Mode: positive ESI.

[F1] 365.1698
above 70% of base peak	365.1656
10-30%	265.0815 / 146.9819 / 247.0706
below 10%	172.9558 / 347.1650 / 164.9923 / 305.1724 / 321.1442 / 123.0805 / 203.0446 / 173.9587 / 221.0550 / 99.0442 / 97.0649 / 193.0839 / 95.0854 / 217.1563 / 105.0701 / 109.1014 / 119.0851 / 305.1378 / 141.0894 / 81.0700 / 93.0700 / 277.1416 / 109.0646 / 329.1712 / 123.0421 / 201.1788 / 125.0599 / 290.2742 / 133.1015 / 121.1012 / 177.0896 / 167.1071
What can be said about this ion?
Fragments with one fitting formula: 123.0805 C8H11O+, 119.0851 C9H11+, 109.1014 C8H13+, 105.0701 C8H9+, 99.0442 C5H7O2+, 97.0649 C6H9O+, 95.0854 C7H11+, 93.0700 C7H9+, 81.0700 C6H9+. Formula candidates: C14H31NaO7P+ 0.15. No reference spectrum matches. RT 8.2 min.

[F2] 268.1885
above 70% of base peak	268.1870 [precursor] / 250.1779 [C13H25NNaO2+ loss of H2O]
below 10%	119.0855
Which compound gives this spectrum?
Ion C13H27NNaO3+, likely [M+Na]+ of C13H27NO3; structure open. RT 8.3 min.

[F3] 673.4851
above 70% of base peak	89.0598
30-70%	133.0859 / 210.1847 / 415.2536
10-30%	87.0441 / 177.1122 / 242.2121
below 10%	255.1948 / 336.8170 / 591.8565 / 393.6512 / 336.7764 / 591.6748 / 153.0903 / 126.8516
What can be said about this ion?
Fragments with one fitting formula: 133.0859 C6H13O3+, 89.0598 C4H9O2+, 87.0441 C4H7O2+. Formula candidates: C32H69N2O12+ 0.13. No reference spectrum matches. RT 8.3 min.

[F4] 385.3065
above 70% of base peak	282.2429 [C17H32NO2+]
10-30%	112.0758 [C6H10NO+]
below 10%	105.0700 [C8H9+] / 349.1989 / 140.0683 / 123.0801 [C8H11O+] / 97.0648 / 95.0854 / 93.0700 / 197.1906 / 107.0856 / 134.0964 / 296.2593 / 123.0415 / 81.0701 / 109.0651 / 99.0439 / 225.1857 / 125.0961 / 151.0766 / 109.1009 / 202.8611 / 111.0437 / 131.8490 / 123.1172 / 115.0750 / 79.9050 / 83.0858
What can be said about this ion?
Ion C21H41N2O4+, likely [M+H]+ of C21H40N2O4; structure open. RT 8.3 min.

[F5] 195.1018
above 70% of base peak	195.1016 [precursor]
30-70%	139.0390 [C7H7O3+ loss of C4H8]
10-30%	136.0474
below 10%	135.0441 [C8H7O2+ loss of C3H8O] / 89.0598 / 81.0701 [C6H9+] / 93.0698 [C7H9+] / 111.0440 [C6H7O2+ loss of C5H8O] / 107.0856 [C8H11+ loss of C3H4O3] / 138.0662 / 121.1012 [C9H13+ loss of C2H2O3] / 95.0855 [C7H11+] / 137.0959 [C9H13O+ loss of C2H2O2] / 149.1325 / 159.1171 / 84.9601 / 135.1173 / 135.0807 [C9H11O+ loss of C2H4O2] / 151.0754 [C9H11O2+ loss of C2H4O] / 149.0963 [C10H13O+ loss of CH2O2] / 153.0911 [C9H13O2+ loss of C2H2O] / 111.0803 [C7H11O+ loss of C4H4O2] / 133.0860 / 79.0543 [C6H7+] / 119.0856 [C9H11+ loss of C2H4O3] / 177.1276 / 99.9867 / 177.1634 / 112.9664 / 83.0855 [C6H11+] / 97.0649 [C6H9O+ loss of C5H6O2] / 91.0544 [C7H7+] / 117.0698 [C9H9+ loss of C2H6O3] / 131.0856 [C10H11+ loss of CH2O2 + H2O] / 83.0493 [C5H7O+] / 152.0867
What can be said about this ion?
Ion C11H15O3+, likely [M+H]+ of C11H14O3; structure open. RT 8.3 min.

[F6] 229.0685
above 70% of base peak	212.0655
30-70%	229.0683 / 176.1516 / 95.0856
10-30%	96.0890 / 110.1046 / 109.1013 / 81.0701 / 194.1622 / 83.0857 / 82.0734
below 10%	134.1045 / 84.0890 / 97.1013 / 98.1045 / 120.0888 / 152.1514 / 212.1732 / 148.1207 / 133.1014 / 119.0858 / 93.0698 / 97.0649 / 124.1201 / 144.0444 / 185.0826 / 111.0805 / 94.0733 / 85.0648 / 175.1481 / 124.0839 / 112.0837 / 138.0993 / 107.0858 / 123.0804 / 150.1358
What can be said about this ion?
Best ion formula, uncertain: C14H13OS+. RT 8.4 min.

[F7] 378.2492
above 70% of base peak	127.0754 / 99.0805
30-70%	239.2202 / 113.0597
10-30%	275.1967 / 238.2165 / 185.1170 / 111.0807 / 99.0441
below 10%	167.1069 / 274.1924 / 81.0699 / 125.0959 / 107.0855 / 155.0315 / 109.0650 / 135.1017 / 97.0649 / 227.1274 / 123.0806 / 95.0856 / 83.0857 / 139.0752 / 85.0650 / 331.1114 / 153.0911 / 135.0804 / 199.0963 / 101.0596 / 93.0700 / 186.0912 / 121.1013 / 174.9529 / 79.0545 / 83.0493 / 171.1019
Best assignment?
Fragments with one fitting formula: 127.0754 C7H11O2+, 125.0959 C8H13O+, 113.0597 C6H9O2+, 111.0807 C7H11O+, 109.0650 C7H9O+, 107.0855 C8H11+, 99.0805 C6H11O+, 99.0441 C5H7O2+, 81.0699 C6H9+. No confident formula. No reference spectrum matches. RT 8.4 min.

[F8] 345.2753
above 70% of base peak	226.2167 [C14H28NO+]
below 10%	345.2745 [precursor] / 172.9555 / 95.0856 / 299.0229 / 240.9820 / 271.0291 / 123.0804 / 93.0697 / 81.0701 / 240.2319 / 97.0648 / 109.1012 / 137.0964 / 109.0649 / 99.0436 / 119.0852 / 107.0855 / 123.0418
Best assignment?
Ion C18H37N2O4+, likely [M+H]+ of C18H36N2O4; structure open. Likely class: Carboxylic acids and derivatives. RT 8.4 min.
Possible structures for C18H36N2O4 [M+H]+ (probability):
  CCCCCCCCCCCC(=O)NCCN(CCO)CC(=O)O (41%)
  other (59%)

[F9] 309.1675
above 70% of base peak	309.1668 [precursor]
30-70%	105.0699 [C8H9+]
10-30%	99.0440 [C5H7O2+] / 183.0628 [C7H12NaO4+] / 109.1013 [C8H13+] / 175.0754
below 10%	95.0855 [C7H11+] / 123.0805 [C8H11O+] / 273.1470 / 83.0858 [C6H11+] / 161.0964 [C11H13O+] / 291.1955 / 81.0700 [C6H9+] / 93.0700 [C7H9+] / 107.0854 [C8H11+] / 109.0651 [C7H9O+] / 149.0957 [C10H13O+] / 119.0853 [C9H11+] / 111.0804 [C7H11O+] / 291.1599 / 197.1004 / 131.0492 [C9H7O+] / 175.1117 [C12H15O+] / 273.1849 / 163.0755 [C10H11O2+] / 235.1691 [C15H23O2+ loss of H3NaO3] / 219.1014 / 99.0803 [C6H11O+] / 147.1171 [C11H15+] / 121.0645 [C8H9O+] / 101.0596 [C5H9O2+] / 251.1264 [C12H20NaO4+ loss of C3H6O] / 163.1111 [C11H15O+] / 159.1165 [C12H15+] / 123.0437 [C7H7O2+] / 135.1172 [C10H15+]
What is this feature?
Best ion formula, uncertain: C15H26NaO5+. RT 8.4 min.

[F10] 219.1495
above 70% of base peak	219.1496 [precursor] / 94.0652 [C6H8N+]
30-70%	137.0710 [C7H9N2O+ loss of C6H10]
below 10%	100.1122 [C6H14N+] / 159.1170 [C12H15+ loss of CH4N2O] / 83.0858 [C6H11+] / 172.9529 / 120.0445 / 173.1325 / 201.1273 / 131.0859 / 119.0857 / 81.0701 / 95.0493 / 161.1324 / 161.0959 / 201.0924 / 187.0793 / 157.1007 / 109.1011 / 82.9451 / 191.1065 / 87.0439 / 105.0698 / 111.0417
Which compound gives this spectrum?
Likely 1-cyclohexyl-3-phenylurea, O=C(Nc1ccccc1)NC1CCCCC1 (C13H18N2O, [M+H]+). RT 8.4 min.
Possible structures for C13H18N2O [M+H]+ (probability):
  1-cyclohexyl-3-phenylurea, O=C(Nc1ccccc1)NC1CCCCC1 (76%)
  other (24%)

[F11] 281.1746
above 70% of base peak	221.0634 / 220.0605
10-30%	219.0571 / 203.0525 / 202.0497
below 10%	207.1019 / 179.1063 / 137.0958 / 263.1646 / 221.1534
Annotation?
The ion is C16H25O4+. This scan alone may not settle the call. RT 8.4 min.

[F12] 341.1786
above 70% of base peak	238.2167
30-70%	323.1677 [C18H27O3S+ loss of H2O] / 107.0491 [C7H7O+] / 185.0266 [C8H9O3S+] / 121.0648 [C8H9O+]
10-30%	147.0804 [C10H11O+] / 83.0857 [C6H11+] / 133.0648 [C9H9O+] / 95.0855 [C7H11+] / 97.1012 [C7H13+] / 123.0418 / 171.0114 [C7H7O3S+] / 181.1586 [C12H21O+]
below 10%	281.1716 / 81.0701 [C6H9+] / 105.0700 [C8H9+] / 137.0580 / 199.0425 [C9H11O3S+] / 161.0965 [C11H13O+] / 135.0805 [C9H11O+] / 310.2719 / 109.1014 [C8H13+] / 93.0701 [C7H9+] / 109.0650 [C7H9O+] / 113.0598 [C6H9O2+] / 123.0805 [C8H11O+] / 97.0648 [C6H9O+] / 131.0862 [C10H11+] / 137.0962 [C9H13O+] / 155.1062 [C9H15O2+] / 239.0733 [C12H15O3S+] / 305.1739 [C18H25O4+ loss of H4S] / 111.1166 [C8H15+] / 91.0543 [C7H7+] / 119.0860 [C9H11+] / 130.0778
Annotation?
Best ion formula, uncertain: C18H29O4S+. RT 8.5 min.

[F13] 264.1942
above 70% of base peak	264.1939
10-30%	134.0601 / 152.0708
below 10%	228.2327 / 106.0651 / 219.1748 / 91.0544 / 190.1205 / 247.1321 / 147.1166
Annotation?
The ion is C14H27NNaO2+. Another ion of the same compound would help confirm this. RT 8.5 min.

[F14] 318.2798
above 70% of base peak	318.2794 [precursor]
30-70%	91.0543 [C7H7+]
10-30%	226.2168 [C14H28NO+ loss of C7H8]
below 10%	97.0650 [C6H9O+] / 95.0857 [C7H11+] / 101.0598 / 111.0442 / 99.0806 / 183.1743 / 109.1015 / 129.0546 / 154.1312 / 113.0596 / 136.1120 / 277.1412 / 112.0474 / 123.0805 / 99.0442 / 107.0855 / 136.1203 / 147.0654 / 85.0651 / 81.0700 / 95.0492 / 130.0581 / 172.1414 / 111.0803 / 102.0630 / 113.0960 / 83.0494 / 135.1169 / 109.0648 / 121.1009 / 137.0956 / 282.1776 / 83.0859
Annotation?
Ion C21H36NO+, likely [M]+ of C21H36NO; structure open. RT 8.5 min.
Possible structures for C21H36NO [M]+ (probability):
  CC(=O)CCCCCCCCCC[N+](C)(C)Cc1ccccc1 (in silico) (23%)
  other (77%)

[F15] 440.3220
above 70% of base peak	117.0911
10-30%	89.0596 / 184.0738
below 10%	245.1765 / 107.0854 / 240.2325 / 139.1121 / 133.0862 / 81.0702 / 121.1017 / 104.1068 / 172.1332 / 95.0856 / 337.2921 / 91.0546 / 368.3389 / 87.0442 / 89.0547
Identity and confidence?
Formula candidates: C21H46NO8+ 0.80. The first would be C21H42O8 as [M+NH4]+. Assuming C21H46NO8+: assigned ions: 240.2325 C15H30NO+, 172.1332 C9H18NO2+, 139.1121 C9H15O+, 133.0862 C6H13O3+, 121.1017 C9H13+, 117.0911 C6H13O2+, 107.0854 C8H11+, 89.0596 C4H9O2+, 81.0702 C6H9+. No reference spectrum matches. RT 8.6 min.

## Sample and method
Instrument: Q Exactive
Sample metadata: run type: blank
Study: DOM - Patagonia Fjord
